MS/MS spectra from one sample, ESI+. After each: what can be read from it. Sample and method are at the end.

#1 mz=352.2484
352.247: 24% [C20H34NO4+ (precursor)]
350.195: 3%
335.239: 19%
334.237: 100% [C20H32NO3+]
333.205: 4%
287.201: 5% [C19H27O2+]
273.221: 4%
198.109: 4%
196.098: 4%
173.137: 4%
159.112: 4%
156.064: 3%
137.131: 4% [C10H17+]
135.119: 4%
119.087: 4%
107.086: 4%
105.069: 4%
95.085: 5% [C7H11+]
ID: Ion formula probably C20H34NO4+. RT 284 s.

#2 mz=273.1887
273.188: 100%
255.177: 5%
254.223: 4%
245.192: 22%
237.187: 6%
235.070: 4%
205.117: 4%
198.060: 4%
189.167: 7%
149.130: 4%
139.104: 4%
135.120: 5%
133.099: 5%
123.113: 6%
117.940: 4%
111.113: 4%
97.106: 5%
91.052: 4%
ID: Ion formula probably C15H29O2S+. This ion alone may not settle the call. RT 280 s.

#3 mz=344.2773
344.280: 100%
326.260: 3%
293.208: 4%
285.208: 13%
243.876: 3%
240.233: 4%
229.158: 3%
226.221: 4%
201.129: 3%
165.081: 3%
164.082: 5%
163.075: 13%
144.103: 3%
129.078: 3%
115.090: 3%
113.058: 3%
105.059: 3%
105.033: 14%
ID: Ion formula probably C19H38NO4+. A better scan would help confirm this. RT 289 s.

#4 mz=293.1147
293.112: 48% [C14H17N2O5+ (precursor)]
277.115: 10%
274.108: 10%
248.113: 14%
247.108: 42% [C13H15N2O3+]
246.125: 22%
206.099: 16%
205.098: 23% [C11H13N2O2+]
202.092: 13%
189.078: 12%
188.071: 32% [C11H10NO2+]
183.082: 19%
182.081: 100% [C9H12NO3+]
171.063: 9% [C8H11O4+]
165.054: 40% [C9H9O3+]
146.063: 10%
136.076: 27% [C8H10NO+]
118.065: 9% [C8H8N+]
ID: Ion formula probably C14H17N2O5+. RT 101 s.

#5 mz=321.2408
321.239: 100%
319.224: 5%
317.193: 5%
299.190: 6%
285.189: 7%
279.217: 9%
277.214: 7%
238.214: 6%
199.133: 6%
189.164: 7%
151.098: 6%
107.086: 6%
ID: Ion formula probably C18H34NaO3+. This ion alone may not settle the call. RT 432 s.

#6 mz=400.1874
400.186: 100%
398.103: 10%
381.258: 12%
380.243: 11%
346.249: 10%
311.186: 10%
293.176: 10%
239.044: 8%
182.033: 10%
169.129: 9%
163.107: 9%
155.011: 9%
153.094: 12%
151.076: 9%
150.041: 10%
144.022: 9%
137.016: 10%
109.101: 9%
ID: Ion formula probably C21H26N3O5+. Possibly formed in the source. RT 237 s.

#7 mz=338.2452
338.243: 100% [C18H32N3O3+ (precursor)]
324.141: 10%
320.232: 13% [C18H30N3O2+]
319.222: 17%
292.238: 23% [C17H30N3O+]
283.195: 11%
265.112: 11%
211.095: 12%
207.107: 11%
177.144: 12%
175.115: 11%
165.073: 10%
157.072: 10%
156.077: 24%
123.011: 11%
111.065: 10%
110.070: 33% [C5H8N3+]
95.061: 10% [C5H7N2+]
ID: Ion formula probably C18H32N3O3+. RT 259 s.
Chance of each structure for C18H31N3O3 [M+H]+: 2-(dodecanoylamino)-3-(1H-imidazol-5-yl)propanoic acid, CCCCCCCCCCCC(=O)NC(Cc1cnc[nH]1)C(=O)O, p=10%; something else, p=90%

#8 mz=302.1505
302.150: 29% [C16H20N3O3+ (precursor)]
286.124: 19%
285.121: 100% [C16H17N2O3+]
276.262: 10%
229.155: 12%
172.072: 14% [C6H10N3O3+]
170.064: 14%
170.045: 10%
159.091: 33% [C10H11N2+]
155.063: 13%
142.066: 14%
133.087: 10%
132.080: 28% [C9H10N+]
130.065: 28% [C9H8N+]
120.079: 10% [C8H10N+]
117.057: 16%
116.071: 16% [C5H10NO2+]
115.055: 27% [C9H7+]
ID: [M+H]+ of C16H19N3O3; probably trp-pro, NC(Cc1c[nH]c2ccccc12)C(=O)N1CCCC1C(=O)O or a near isomer. RT 145 s.
Chance of each structure for C16H19N3O3 [M+H]+: trp-pro, NC(Cc1c[nH]c2ccccc12)C(=O)N1CCCC1C(=O)O, p=43%; COC(=O)C1(NC(=O)C(N)Cc2c[nH]c3ccccc23)CC1, p=5%; something else, p=52%

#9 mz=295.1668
295.163: 14% [C15H23N2O4+ (precursor)]
278.135: 4%
257.247: 7%
251.107: 3%
249.160: 4% [C14H21N2O2+]
195.089: 4% [C13H11N2+]
182.080: 3%
156.072: 4%
150.079: 4%
149.117: 11% [C7H17O3+]
138.079: 4%
137.079: 6%
136.076: 100% [C8H10NO+]
131.107: 7% [C7H15O2+]
121.064: 4% [C8H9O+]
119.049: 9% [C8H7O+]
117.058: 3%
91.053: 4% [C7H7+]
ID: [M+H]+ of C15H22N2O4; probably H-Tyr-Leu-OH, CC(C)CC(NC(=O)C(N)Cc1ccc(O)cc1)C(=O)O or a near isomer. Class: Carboxylic acids and derivatives. RT 126 s.
Chance of each structure for C15H22N2O4 [M+H]+: H-Tyr-Leu-OH, CC(C)CC(NC(=O)C(N)Cc1ccc(O)cc1)C(=O)O, p=20%; H-Tyr-Ile-OH, CCC(C)C(NC(=O)C(N)Cc1ccc(O)cc1)C(=O)O, p=6%; CCCCC(NC(=O)C(N)Cc1ccc(O)cc1)C(=O)O, p=3%; something else, p=71%

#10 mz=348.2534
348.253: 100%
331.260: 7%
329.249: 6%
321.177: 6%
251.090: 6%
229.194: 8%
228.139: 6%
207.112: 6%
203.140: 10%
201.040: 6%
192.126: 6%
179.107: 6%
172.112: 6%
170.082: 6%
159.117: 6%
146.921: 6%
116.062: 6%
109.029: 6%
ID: Ion formula probably C21H34NO3+. RT 299 s.

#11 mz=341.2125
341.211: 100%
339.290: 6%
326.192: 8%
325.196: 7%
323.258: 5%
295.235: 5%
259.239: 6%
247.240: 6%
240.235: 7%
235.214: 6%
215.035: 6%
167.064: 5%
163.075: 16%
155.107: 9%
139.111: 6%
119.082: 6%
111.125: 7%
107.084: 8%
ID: Ion formula probably C22H29O3+. RT 319 s.

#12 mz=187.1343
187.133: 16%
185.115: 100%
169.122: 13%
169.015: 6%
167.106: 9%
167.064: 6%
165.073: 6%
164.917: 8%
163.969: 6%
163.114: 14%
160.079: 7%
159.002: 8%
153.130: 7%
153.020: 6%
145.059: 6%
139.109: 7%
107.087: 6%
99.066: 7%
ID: Ion formula probably C10H19O3+. Much of the strong signal is not assigned to this ion. RT 210 s.

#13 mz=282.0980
265.142: 12%
264.096: 12%
243.132: 16%
237.095: 13%
236.090: 33% [C12H14NO4+]
198.130: 9%
191.086: 8%
190.087: 18% [C11H12NO2+]
187.078: 11%
166.086: 23% [C9H12NO2+]
155.076: 10%
153.123: 8%
132.081: 8% [C9H10N+]
129.099: 8%
123.044: 9% [C7H7O2+]
121.085: 9%
120.082: 100% [C8H10N+]
103.055: 19% [C8H7+]
ID: Ion formula probably C13H16NO6+. RT 140 s.
Chance of each structure for C13H15NO6 [M+H]+: 2-[[2-(carboxymethoxy)acetyl]amino]-3-phenylpropanoic acid, O=C(O)COCC(=O)NC(Cc1ccccc1)C(=O)O, p=6%; O=C(O)CC(O)C(=O)NC(Cc1ccccc1)C(=O)O (in silico), p=5%; something else, p=89%

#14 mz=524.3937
522.224: 18%
521.207: 20%
509.406: 22%
489.358: 10% [C30H49O5+]
444.337: 14%
443.332: 100% [C25H47O6+]
309.190: 11%
273.183: 13% [C18H25O2+]
227.163: 24% [C13H23O3+]
217.198: 11%
157.102: 21% [C12H13+]
143.099: 16%
123.079: 10% [C8H11O+]
113.093: 9%
111.079: 9% [C7H11O+]
109.102: 12% [C8H13+]
105.073: 19%
95.084: 9% [C7H11+]
ID: Ion formula probably C30H54NO6+. RT 417 s.

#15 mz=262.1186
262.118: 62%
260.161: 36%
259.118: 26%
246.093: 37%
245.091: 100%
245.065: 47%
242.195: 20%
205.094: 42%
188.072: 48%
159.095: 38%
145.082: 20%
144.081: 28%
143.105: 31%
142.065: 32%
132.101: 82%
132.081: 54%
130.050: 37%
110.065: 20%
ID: Ion formula probably C13H16N3O3+. RT 74 s.

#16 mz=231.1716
229.154: 17%
215.035: 5%
197.116: 5%
191.072: 7%
188.115: 13%
187.930: 6%
183.115: 14%
167.067: 11%
164.022: 7%
160.077: 6%
159.974: 5%
145.076: 5%
134.111: 7%
132.101: 21% [C6H14NO2+]
129.104: 6%
118.089: 15%
116.071: 100% [C5H10NO2+]
97.969: 5%
ID: C11H23N2O3+; most likely C11H22N2O3 as [M+H]+. No structure assigned. Class: Carboxylic acids and derivatives. RT 92 s.

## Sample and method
Organism: Homo sapiens
Instrument: maXis
Preparation in this study: Skin swab extracts analysed by LC-MS/MS on a Bruker maXis qTOF; reference samples (standards, microbial cultures) run in the same way.
This injection: material: skin swab
Dataset: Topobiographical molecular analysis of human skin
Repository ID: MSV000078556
